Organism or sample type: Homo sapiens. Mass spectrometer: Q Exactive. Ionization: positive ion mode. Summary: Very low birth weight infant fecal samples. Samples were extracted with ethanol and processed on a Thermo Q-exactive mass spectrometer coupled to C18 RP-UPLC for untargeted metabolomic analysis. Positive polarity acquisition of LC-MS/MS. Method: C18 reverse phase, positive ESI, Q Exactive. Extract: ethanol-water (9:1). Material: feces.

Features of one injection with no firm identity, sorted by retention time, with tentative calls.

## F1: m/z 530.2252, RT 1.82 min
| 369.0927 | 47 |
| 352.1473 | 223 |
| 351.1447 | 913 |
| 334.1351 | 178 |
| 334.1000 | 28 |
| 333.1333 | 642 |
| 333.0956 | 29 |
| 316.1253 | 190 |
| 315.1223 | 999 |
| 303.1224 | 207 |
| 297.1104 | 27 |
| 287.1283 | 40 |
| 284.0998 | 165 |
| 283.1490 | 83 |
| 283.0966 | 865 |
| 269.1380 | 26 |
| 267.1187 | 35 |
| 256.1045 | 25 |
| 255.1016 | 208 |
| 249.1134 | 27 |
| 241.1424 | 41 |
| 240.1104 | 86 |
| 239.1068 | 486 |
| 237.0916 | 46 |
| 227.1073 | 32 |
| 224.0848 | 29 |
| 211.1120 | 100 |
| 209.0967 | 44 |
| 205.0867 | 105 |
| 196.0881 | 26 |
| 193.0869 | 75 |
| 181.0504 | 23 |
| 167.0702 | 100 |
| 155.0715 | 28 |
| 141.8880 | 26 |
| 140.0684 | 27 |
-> Tentative composition C24H36NO12+. (p = 0.59).
Peak formulas, by exact mass: m/z 167.0702 C9H11O3+; m/z 193.0869 C11H13O3+; m/z 205.0867 C12H13O3+; m/z 209.0967 C15H13O+; m/z 211.1120 C15H15O+; m/z 237.0916 C16H13O2+; m/z 239.1068 C16H15O2+; m/z 241.1424 C13H21O4+; m/z 255.1016 C16H15O3+; m/z 283.0966 C17H15O4+; m/z 283.1490 C22H19+; m/z 287.1283 C17H19O4+; m/z 303.1224 C17H19O5+; m/z 333.1333 C18H21O6+; m/z 351.1447 C18H23O7+

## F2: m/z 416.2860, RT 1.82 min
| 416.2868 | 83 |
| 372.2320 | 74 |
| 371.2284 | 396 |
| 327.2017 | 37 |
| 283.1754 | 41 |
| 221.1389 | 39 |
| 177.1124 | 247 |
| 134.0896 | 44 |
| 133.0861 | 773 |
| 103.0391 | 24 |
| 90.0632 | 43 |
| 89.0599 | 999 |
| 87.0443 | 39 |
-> Likely formula C18H38O9 ([M+NH4]+, ion C18H42NO9+). Class: Organooxygen compounds. (p = 0.84).
Peak formulas, by exact mass: m/z 89.0599 C4H9O2+; m/z 133.0861 C6H13O3+; m/z 177.1124 C8H17O4+; m/z 283.1754 C12H27O7+; m/z 371.2284 C16H35O9+; m/z 416.2868 precursor
Chance of each structure for C18H38O9 [M+NH4]+: 3,6,9,12,15,18,21,24-octaoxahexacosan-1-ol, CCOCCOCCOCCOCCOCCOCCOCCOCCO, p=41%; not listed, p=59%

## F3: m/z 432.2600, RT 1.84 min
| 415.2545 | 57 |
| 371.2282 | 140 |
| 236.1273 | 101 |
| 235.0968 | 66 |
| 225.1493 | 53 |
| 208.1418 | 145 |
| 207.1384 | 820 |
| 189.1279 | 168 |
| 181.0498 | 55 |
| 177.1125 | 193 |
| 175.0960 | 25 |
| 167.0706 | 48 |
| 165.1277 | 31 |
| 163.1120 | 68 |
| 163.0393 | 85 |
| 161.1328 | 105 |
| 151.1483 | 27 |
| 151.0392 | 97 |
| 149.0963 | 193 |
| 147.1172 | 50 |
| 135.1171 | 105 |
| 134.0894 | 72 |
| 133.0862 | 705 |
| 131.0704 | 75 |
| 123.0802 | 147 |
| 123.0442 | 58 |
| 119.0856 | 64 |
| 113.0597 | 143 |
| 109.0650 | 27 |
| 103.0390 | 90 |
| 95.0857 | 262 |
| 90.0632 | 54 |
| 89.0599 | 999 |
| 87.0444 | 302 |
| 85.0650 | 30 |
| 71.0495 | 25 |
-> Tentative composition C21H38NO8+. A better scan would help confirm this. (p = 0.73).
Peak formulas, by exact mass: m/z 87.0444 C4H7O2+; m/z 89.0599 C4H9O2+; m/z 95.0857 C7H11+; m/z 103.0390 C4H7O3+; m/z 113.0597 C6H9O2+; m/z 119.0856 C9H11+; m/z 123.0442 C7H7O2+; m/z 123.0802 C8H11O+; m/z 131.0704 C6H11O3+; m/z 133.0862 C6H13O3+; m/z 135.1171 C10H15+; m/z 147.1172 C11H15+; m/z 149.0963 C10H13O+; m/z 151.0392 C8H7O3+; m/z 161.1328 C12H17+; m/z 163.0393 C9H7O3+; m/z 163.1120 C11H15O+; m/z 167.0706 C9H11O3+; m/z 177.1125 C8H17O4+; m/z 181.0498 C9H9O4+; m/z 189.1279 C13H17O+; m/z 207.1384 C13H19O2+; m/z 225.1493 C13H21O3+; m/z 235.0968 C13H15O4+; m/z 236.1273 C13H18NO3+; m/z 371.2282 C19H33NO6+•

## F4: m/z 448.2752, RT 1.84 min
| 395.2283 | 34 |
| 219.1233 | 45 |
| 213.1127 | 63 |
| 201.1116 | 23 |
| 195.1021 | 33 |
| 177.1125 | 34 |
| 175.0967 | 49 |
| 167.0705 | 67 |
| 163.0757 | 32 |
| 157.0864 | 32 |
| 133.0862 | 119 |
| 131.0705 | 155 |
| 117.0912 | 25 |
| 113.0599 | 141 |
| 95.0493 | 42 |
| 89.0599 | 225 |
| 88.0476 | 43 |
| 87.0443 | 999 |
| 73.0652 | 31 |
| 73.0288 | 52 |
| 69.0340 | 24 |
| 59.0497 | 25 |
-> Tentative composition C18H42NO11+. (p = 0.66).
Peak formulas, by exact mass: m/z 73.0288 C3H5O2+; m/z 87.0443 C4H7O2+; m/z 89.0599 C4H9O2+; m/z 95.0493 C6H7O+; m/z 113.0599 C6H9O2+; m/z 131.0705 C6H11O3+; m/z 133.0862 C6H13O3+; m/z 167.0705 C9H11O3+; m/z 175.0967 C8H15O4+; m/z 213.1127 C11H17O4+; m/z 219.1233 C10H19O5+

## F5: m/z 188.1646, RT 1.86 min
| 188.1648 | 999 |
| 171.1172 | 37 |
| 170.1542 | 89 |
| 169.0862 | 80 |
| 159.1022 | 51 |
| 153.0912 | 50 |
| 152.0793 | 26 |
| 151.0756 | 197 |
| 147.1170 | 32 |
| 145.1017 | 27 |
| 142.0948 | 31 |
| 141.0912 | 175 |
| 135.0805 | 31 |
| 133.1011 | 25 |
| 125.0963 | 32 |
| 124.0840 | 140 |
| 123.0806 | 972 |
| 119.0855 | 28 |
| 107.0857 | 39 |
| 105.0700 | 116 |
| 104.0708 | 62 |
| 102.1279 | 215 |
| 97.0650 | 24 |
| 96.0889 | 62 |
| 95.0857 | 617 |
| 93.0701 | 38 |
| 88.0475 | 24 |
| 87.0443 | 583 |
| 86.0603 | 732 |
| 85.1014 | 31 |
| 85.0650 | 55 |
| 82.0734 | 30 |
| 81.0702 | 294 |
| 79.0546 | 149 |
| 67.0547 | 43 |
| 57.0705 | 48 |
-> Ion formula C10H22NO2+; adduct and structure open. Class: Carboxylic acids and derivatives. (p = 0.99).
Peak formulas, by exact mass: m/z 57.0705 C4H9+; m/z 67.0547 C5H7+; m/z 79.0546 C6H7+; m/z 81.0702 C6H9+; m/z 85.0650 C5H9O+; m/z 86.0603 C4H8NO+; m/z 87.0443 C4H7O2+; m/z 95.0857 C7H11+; m/z 102.1279 C6H16N+; m/z 104.0708 C4H10NO2+; m/z 170.1542 C10H20NO+; m/z 188.1648 precursor

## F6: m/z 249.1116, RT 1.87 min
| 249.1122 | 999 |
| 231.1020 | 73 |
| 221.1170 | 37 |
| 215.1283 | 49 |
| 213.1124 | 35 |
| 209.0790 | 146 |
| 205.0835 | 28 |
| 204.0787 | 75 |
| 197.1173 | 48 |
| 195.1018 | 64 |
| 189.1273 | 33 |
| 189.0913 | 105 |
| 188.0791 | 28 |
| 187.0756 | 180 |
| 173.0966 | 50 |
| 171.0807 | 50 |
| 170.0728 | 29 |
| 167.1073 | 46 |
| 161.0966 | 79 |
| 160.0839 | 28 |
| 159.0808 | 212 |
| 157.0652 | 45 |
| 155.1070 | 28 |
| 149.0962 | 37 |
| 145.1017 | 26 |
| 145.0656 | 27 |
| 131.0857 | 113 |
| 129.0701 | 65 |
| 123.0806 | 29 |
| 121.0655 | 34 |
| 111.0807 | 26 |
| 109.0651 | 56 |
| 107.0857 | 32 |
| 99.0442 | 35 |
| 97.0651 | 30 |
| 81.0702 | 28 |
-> Likely formula C14H16O4 ([M+H]+, ion C14H17O4+). (p = 0.71).
Peak formulas, by exact mass: m/z 81.0702 C6H9+; m/z 97.0651 C6H9O+; m/z 99.0442 C5H7O2+; m/z 107.0857 C8H11+; m/z 109.0651 C7H9O+; m/z 111.0807 C7H11O+; m/z 121.0655 C8H9O+; m/z 123.0806 C8H11O+; m/z 129.0701 C10H9+; m/z 131.0857 C10H11+; m/z 145.0656 C10H9O+; m/z 145.1017 C11H13+; m/z 149.0962 C10H13O+; m/z 157.0652 C11H9O+; m/z 159.0808 C11H11O+; m/z 161.0966 C11H13O+; m/z 167.1073 C10H15O2+; m/z 170.0728 C12H10O+•; m/z 171.0807 C12H11O+; m/z 173.0966 C12H13O+; m/z 187.0756 C12H11O2+; m/z 189.0913 C12H13O2+; m/z 195.1018 C11H15O3+; m/z 204.0787 C12H12O3+•; m/z 221.1170 C13H17O3+; m/z 231.1020 C14H15O3+; m/z 249.1122 precursor

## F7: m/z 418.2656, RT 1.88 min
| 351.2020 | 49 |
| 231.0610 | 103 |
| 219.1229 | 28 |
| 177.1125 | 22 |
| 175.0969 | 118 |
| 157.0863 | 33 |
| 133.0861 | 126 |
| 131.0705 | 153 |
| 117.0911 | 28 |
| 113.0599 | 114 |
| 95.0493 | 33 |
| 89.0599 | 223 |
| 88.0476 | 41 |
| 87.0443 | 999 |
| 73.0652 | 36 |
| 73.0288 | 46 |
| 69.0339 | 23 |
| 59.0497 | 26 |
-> [M+NH4]+ of C17H36O10; a weak lead is COC(O)COCCOCCOCCOCCOCCOCCOCCO or something close to it. (p = 0.50).
Peak formulas, by exact mass: m/z 73.0288 C3H5O2+; m/z 87.0443 C4H7O2+; m/z 89.0599 C4H9O2+; m/z 113.0599 C6H9O2+; m/z 131.0705 C6H11O3+; m/z 133.0861 C6H13O3+; m/z 175.0969 C8H15O4+; m/z 351.2020 C16H31O8+
Chance of each structure for C17H36O10 [M+NH4]+: COC(O)COCCOCCOCCOCCOCCOCCOCCO, p=17%; not listed, p=83%

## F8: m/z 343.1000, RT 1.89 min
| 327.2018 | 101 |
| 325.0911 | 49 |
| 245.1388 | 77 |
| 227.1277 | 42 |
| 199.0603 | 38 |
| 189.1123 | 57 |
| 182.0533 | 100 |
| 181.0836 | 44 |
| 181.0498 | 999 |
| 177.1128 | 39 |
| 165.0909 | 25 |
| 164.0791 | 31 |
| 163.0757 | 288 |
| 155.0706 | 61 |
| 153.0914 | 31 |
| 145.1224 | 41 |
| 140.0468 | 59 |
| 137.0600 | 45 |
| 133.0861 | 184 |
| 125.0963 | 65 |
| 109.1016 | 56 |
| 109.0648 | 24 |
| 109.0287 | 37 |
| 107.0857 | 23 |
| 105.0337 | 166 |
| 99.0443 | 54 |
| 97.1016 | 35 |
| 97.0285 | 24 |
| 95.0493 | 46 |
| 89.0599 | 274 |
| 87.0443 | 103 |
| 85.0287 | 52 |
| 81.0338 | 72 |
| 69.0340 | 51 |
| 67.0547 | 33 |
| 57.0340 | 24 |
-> [M+H-H2O]+ of C15H20O10; a weak lead is COc1cc(C(=O)OCC2OC(O)C(O)C(O)C2O)cc(OC)c1O or something close to it. Class: Tannins. (p = 0.53).
Peak formulas, by exact mass: m/z 69.0340 C4H5O+; m/z 81.0338 C5H5O+; m/z 85.0287 C4H5O2+; m/z 87.0443 C4H7O2+; m/z 89.0599 C4H9O2+; m/z 95.0493 C6H7O+; m/z 99.0443 C5H7O2+; m/z 105.0337 C7H5O+; m/z 109.1016 C8H13+; m/z 125.0963 C8H13O+; m/z 133.0861 C6H13O3+; m/z 137.0600 C8H9O2+; m/z 155.0706 C8H11O3+; m/z 163.0757 C10H11O2+; m/z 181.0498 C9H9O4+; m/z 227.1277 C12H19O4+; m/z 325.0911 C15H17O8+
Chance of each structure: COc1cc(C(=O)OCC2OC(O)C(O)C(O)C2O)cc(OC)c1O as [M+H-H2O]+, p=53%; Benzoic acid + 1O, 2MeO, O-Hex, COc1cc(C(=O)OC2OC(CO)C(O)C(O)C2O)cc(OC)c1O as [M+H-H2O]+, p=9%; COc1cc2cc(OC)c1OC1OC(COC2=O)C(O)C(O)C1O as [M+H]+, p=3%; not listed, p=35%

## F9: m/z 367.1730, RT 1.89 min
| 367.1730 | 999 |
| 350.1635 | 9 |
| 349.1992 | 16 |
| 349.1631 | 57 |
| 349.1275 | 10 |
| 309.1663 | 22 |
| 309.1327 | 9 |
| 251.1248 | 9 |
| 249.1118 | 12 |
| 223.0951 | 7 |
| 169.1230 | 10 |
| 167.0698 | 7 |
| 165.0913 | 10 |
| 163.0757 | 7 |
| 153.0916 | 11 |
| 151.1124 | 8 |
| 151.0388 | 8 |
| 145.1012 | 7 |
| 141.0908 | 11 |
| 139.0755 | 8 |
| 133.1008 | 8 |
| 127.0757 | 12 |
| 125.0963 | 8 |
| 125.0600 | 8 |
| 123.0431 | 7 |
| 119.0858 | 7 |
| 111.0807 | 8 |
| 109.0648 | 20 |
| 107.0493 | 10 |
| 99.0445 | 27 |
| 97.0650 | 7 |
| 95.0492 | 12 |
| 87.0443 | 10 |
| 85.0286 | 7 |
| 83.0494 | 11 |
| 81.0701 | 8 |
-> Tentative composition C17H28NaO7+. (p = 0.60).
Peak formulas, by exact mass: m/z 81.0701 C6H9+; m/z 83.0494 C5H7O+; m/z 85.0286 C4H5O2+; m/z 87.0443 C4H7O2+; m/z 95.0492 C6H7O+; m/z 97.0650 C6H9O+; m/z 99.0445 C5H7O2+; m/z 107.0493 C7H7O+; m/z 109.0648 C7H9O+; m/z 111.0807 C7H11O+; m/z 119.0858 C9H11+; m/z 123.0431 C7H7O2+; m/z 125.0600 C7H9O2+; m/z 125.0963 C8H13O+; m/z 127.0757 C7H11O2+; m/z 133.1008 C10H13+; m/z 139.0755 C8H11O2+; m/z 141.0908 C8H13O2+; m/z 145.1012 C11H13+; m/z 151.0388 C8H7O3+; m/z 151.1124 C10H15O+; m/z 153.0916 C9H13O2+; m/z 163.0757 C10H11O2+; m/z 165.0913 C10H13O2+; m/z 167.0698 C9H11O3+; m/z 169.1230 C10H17O2+; m/z 223.0951 C10H16NaO4+; m/z 251.1248 C12H20NaO4+; m/z 309.1663 C15H26NaO5+; m/z 349.1631 C17H26NaO6+; m/z 367.1730 precursor

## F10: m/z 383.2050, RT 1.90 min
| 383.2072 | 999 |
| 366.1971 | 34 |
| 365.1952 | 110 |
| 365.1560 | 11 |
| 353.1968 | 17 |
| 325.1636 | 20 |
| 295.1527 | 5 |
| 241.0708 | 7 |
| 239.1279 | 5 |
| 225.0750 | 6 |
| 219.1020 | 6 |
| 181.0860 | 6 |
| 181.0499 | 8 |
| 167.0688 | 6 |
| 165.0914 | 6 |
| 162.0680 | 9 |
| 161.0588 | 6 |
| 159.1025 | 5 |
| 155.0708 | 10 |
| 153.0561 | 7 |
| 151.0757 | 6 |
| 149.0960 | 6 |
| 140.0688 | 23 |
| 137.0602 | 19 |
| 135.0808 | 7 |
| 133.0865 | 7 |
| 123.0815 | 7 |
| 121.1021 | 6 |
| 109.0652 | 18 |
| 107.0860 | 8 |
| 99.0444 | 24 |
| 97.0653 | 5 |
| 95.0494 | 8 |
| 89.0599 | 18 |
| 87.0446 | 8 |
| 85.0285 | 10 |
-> Likely formula C18H32O7 ([M+Na]+, ion C18H32NaO7+). A better scan would help confirm this. (p = 0.81).
Peak formulas, by exact mass: m/z 85.0285 C4H5O2+; m/z 87.0446 C4H7O2+; m/z 89.0599 C4H9O2+; m/z 95.0494 C6H7O+; m/z 97.0653 C6H9O+; m/z 99.0444 C5H7O2+; m/z 107.0860 C8H11+; m/z 109.0652 C7H9O+; m/z 121.1021 C9H13+; m/z 123.0815 C8H11O+; m/z 133.0865 C6H13O3+; m/z 135.0808 C9H11O+; m/z 137.0602 C8H9O2+; m/z 149.0960 C10H13O+; m/z 151.0757 C9H11O2+; m/z 155.0708 C8H11O3+; m/z 159.1025 C8H15O3+; m/z 161.0588 C10H9O2+; m/z 165.0914 C10H13O2+; m/z 167.0688 C7H12NaO3+; m/z 181.0499 C9H9O4+; m/z 181.0860 C10H13O3+; m/z 225.0750 C9H14NaO5+; m/z 239.1279 C13H19O4+; m/z 365.1952 C18H30NaO6+; m/z 383.2072 precursor

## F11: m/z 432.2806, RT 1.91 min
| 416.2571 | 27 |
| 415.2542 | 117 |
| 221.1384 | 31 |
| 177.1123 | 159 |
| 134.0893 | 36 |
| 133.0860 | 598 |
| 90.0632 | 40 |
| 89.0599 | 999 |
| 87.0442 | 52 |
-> Likely Nonaethylene glycol, OCCOCCOCCOCCOCCOCCOCCOCCOCCO (C18H38O10, [M+NH4]+). Class: Organooxygen compounds. (p = 0.88).
Peak formulas, by exact mass: m/z 87.0442 C4H7O2+; m/z 89.0599 C4H9O2+ (*CCOCCO); m/z 133.0860 C6H13O3+ (*CCOCCOCCO); m/z 177.1123 C8H17O4+ (*CCOCCOCCOCCO); m/z 415.2542 C18H39O10+
Chance of each structure for C18H38O10 [M+NH4]+: Nonaethylene glycol, OCCOCCOCCOCCOCCOCCOCCOCCOCCO, p=88%; not listed, p=12%

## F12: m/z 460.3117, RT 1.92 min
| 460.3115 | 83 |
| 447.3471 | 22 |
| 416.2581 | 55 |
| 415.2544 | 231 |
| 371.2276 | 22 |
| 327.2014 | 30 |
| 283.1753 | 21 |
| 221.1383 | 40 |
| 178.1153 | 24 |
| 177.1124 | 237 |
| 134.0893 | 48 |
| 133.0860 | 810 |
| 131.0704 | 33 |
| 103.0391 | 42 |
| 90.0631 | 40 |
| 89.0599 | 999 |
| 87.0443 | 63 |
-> [M+NH4]+ of C20H42O10; best candidate, uncertain: PEG-10EO, CCOCCOCCOCCOCCOCCOCCOCCOCCOCCO. Class: Organooxygen compounds. (p = 0.55).
Peak formulas, by exact mass: m/z 87.0443 C4H7O2+; m/z 89.0599 C4H9O2+; m/z 103.0391 C4H7O3+; m/z 133.0860 C6H13O3+; m/z 177.1124 C8H17O4+; m/z 221.1383 C10H21O5+; m/z 415.2544 C18H39O10+; m/z 460.3115 precursor
Chance of each structure for C20H42O10 [M+NH4]+: PEG-10EO, CCOCCOCCOCCOCCOCCOCCOCCOCCOCCO, p=55%; not listed, p=45%

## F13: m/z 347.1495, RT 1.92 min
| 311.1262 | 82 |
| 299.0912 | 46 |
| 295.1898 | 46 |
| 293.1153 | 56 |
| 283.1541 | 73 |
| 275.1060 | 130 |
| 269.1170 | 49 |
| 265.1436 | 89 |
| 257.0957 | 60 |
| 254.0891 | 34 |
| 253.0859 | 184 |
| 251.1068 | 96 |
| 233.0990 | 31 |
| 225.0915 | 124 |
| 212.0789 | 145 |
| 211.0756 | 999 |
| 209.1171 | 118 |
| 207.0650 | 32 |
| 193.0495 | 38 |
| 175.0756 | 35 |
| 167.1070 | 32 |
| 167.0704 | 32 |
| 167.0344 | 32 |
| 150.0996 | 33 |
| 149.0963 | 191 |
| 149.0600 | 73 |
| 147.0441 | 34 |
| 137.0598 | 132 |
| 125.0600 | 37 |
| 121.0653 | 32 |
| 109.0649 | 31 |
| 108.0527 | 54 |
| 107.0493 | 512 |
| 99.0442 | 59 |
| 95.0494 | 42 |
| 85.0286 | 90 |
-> [M+H]+ of C19H22O6; a weak lead is Oc1ccc2cc1-c1cc(ccc1O)CC(O)C(O)CC(O)C(O)C2 or something close to it. (p = 0.51).
Peak formulas, by exact mass: m/z 85.0286 C4H5O2+; m/z 95.0494 C6H7O+; m/z 99.0442 C5H7O2+; m/z 107.0493 C7H7O+; m/z 137.0598 C8H9O2+; m/z 149.0600 C9H9O2+; m/z 149.0963 C10H13O+; m/z 209.1171 C12H17O3+; m/z 211.0756 C14H11O2+; m/z 225.0915 C15H13O2+; m/z 251.1068 C17H15O2+; m/z 253.0859 C16H13O3+; m/z 257.0957 C19H13O+; m/z 265.1436 C15H21O4+; m/z 269.1170 C17H17O3+; m/z 275.1060 C19H15O2+; m/z 299.0912 C17H15O5+; m/z 311.1262 C19H19O4+
Chance of each structure for C19H22O6 [M+H]+: Oc1ccc2cc1-c1cc(ccc1O)CC(O)C(O)CC(O)C(O)C2, p=35%; Oc1ccc2cc1-c1cc(ccc1O)CC(O)C(O)C(O)CC(O)C2, p=10%; not listed, p=55%

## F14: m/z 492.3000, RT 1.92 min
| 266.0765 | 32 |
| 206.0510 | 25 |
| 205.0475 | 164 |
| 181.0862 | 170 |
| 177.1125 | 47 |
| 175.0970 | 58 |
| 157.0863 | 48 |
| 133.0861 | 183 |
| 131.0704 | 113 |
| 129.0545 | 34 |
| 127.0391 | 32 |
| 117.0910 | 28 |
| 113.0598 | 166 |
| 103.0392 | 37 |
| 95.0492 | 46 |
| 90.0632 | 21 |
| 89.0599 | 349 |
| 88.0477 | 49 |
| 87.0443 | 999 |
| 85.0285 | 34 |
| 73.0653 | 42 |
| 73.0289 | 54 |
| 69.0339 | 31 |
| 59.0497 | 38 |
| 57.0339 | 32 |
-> [M+NH4]+ of C20H42O12; a weak lead is OCCOCCOCCOCCOCCOOCCOCCOCCOCCOCCO or something close to it. Class: Organooxygen compounds. (p = 0.52).
Peak formulas, by exact mass: m/z 73.0289 C3H5O2+; m/z 73.0653 C4H9O+; m/z 87.0443 C4H7O2+; m/z 89.0599 C4H9O2+; m/z 95.0492 C6H7O+; m/z 113.0598 C6H9O2+; m/z 131.0704 C6H11O3+; m/z 133.0861 C6H13O3+; m/z 157.0863 C8H13O3+; m/z 175.0970 C8H15O4+; m/z 177.1125 C8H17O4+; m/z 181.0862 C10H13O3+
Chance of each structure for C20H42O12 [M+NH4]+: OCCOCCOCCOCCOCCOOCCOCCOCCOCCOCCO, p=19%; not listed, p=81%

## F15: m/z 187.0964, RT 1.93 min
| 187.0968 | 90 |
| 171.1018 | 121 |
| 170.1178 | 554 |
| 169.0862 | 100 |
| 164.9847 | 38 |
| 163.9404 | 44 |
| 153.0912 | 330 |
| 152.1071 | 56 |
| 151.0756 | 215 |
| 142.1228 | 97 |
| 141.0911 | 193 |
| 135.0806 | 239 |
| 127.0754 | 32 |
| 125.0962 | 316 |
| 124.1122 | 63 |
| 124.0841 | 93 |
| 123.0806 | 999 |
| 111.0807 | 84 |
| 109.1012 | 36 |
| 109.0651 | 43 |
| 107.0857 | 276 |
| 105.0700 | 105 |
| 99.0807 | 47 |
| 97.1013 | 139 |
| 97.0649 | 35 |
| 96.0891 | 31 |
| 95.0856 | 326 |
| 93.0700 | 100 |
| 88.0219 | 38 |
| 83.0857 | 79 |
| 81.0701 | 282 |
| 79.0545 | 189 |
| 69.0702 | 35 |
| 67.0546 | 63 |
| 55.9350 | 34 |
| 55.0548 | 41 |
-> Likely formula C9H14O4 ([M+H]+, ion C9H15O4+). (p = 0.80).
Peak formulas, by exact mass: m/z 55.0548 C4H7+; m/z 67.0546 C5H7+; m/z 79.0545 C6H7+; m/z 81.0701 C6H9+; m/z 83.0857 C6H11+; m/z 93.0700 C7H9+; m/z 95.0856 C7H11+; m/z 97.1013 C7H13+; m/z 99.0807 C6H11O+; m/z 105.0700 C8H9+; m/z 107.0857 C8H11+; m/z 109.0651 C7H9O+; m/z 111.0807 C7H11O+; m/z 123.0806 C8H11O+; m/z 125.0962 C8H13O+; m/z 141.0911 C8H13O2+; m/z 151.0756 C9H11O2+; m/z 169.0862 C9H13O3+; m/z 187.0968 precursor

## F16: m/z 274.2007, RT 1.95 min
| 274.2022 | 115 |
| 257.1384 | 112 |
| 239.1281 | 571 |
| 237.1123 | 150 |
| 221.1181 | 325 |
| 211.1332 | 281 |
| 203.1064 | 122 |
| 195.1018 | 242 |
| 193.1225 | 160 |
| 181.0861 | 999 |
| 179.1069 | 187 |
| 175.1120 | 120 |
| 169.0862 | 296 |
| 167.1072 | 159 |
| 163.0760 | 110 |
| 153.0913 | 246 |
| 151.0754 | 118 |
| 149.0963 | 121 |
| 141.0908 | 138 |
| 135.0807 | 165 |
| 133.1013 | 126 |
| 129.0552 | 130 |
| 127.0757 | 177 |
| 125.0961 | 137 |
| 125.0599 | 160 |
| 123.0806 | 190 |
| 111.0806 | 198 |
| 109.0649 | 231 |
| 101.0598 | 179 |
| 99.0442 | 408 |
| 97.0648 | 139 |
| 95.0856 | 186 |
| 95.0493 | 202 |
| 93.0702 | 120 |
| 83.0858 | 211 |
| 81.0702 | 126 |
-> Tentative composition C14H28NO4+. (p = 0.81).
Peak formulas, by exact mass: m/z 81.0702 C6H9+; m/z 83.0858 C6H11+; m/z 93.0702 C7H9+; m/z 95.0493 C6H7O+; m/z 95.0856 C7H11+; m/z 97.0648 C6H9O+; m/z 99.0442 C5H7O2+; m/z 101.0598 C5H9O2+; m/z 109.0649 C7H9O+; m/z 111.0806 C7H11O+; m/z 123.0806 C8H11O+; m/z 125.0599 C7H9O2+; m/z 125.0961 C8H13O+; m/z 127.0757 C7H11O2+; m/z 129.0552 C6H9O3+; m/z 133.1013 C10H13+; m/z 135.0807 C9H11O+; m/z 141.0908 C8H13O2+; m/z 149.0963 C10H13O+; m/z 175.1120 C12H15O+; m/z 179.1069 C11H15O2+; m/z 193.1225 C12H17O2+; m/z 211.1332 C12H19O3+; m/z 274.2022 precursor
